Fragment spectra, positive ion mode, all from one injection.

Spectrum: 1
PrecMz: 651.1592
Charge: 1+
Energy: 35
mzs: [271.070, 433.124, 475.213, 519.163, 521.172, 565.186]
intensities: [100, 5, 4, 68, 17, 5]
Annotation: Candidate ion formulas, none certain: C32H33ClNaO11+ 0.14. Retention 3451 s.

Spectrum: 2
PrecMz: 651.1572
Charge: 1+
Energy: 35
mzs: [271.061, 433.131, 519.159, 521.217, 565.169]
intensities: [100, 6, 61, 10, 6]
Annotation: The ion is C29H31O17+. This scan alone may not settle the call. (p = 0.98). Retention 3453 s.
Annotated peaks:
271.061 = C15H11O5+

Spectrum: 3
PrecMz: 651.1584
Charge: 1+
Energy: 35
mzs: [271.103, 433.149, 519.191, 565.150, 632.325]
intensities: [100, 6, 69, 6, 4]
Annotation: Ion formula probably C29H31O17+. This scan alone may not settle the call. (p = 0.88). Retention 3474 s.
Annotated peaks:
433.149 = C22H25O9+
271.103 = C9H19O9+

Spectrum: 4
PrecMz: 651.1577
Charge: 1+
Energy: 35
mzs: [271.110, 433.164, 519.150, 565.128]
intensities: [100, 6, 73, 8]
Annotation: The ion is C29H31O17+. This scan alone may not settle the call. Retention 3479 s.

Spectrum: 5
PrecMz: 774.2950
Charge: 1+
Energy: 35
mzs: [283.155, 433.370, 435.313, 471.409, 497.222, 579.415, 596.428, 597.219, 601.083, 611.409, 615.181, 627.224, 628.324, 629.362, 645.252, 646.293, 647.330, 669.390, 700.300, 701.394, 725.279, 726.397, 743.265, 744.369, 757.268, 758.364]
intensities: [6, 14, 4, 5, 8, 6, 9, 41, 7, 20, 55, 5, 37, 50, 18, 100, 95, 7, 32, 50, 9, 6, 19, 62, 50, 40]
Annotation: Neutral losses: NH3 to 757.268, C5H7NO3 to 645.252. Retention 3507 s.

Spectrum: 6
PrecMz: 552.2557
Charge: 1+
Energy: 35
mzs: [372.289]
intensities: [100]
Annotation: Candidate ion formulas, none certain: C24H43NO11P+ 0.19; C29H39NNaO8+ 0.18. Retention 3542 s.

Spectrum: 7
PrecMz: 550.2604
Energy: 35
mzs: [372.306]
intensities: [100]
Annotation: Candidate ion formulas, none certain: C26H45ClNO7S+ 0.08. Retention 3548 s.

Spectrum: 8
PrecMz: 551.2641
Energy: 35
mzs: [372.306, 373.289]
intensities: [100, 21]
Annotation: Candidate ion formulas, none certain: C27H44NaO8S+ 0.32. Retention 3555 s.

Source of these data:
Listed for the study as a whole: Petroselinum crispum, blank sample
MS platform: LTQ-FT (Thermo Fisher Scientific)
This injection: treatment: cultivation shelf grown, 34S labeled; tissue: root; cultivar: Paramount
Project: LC-MS analysis of parsley
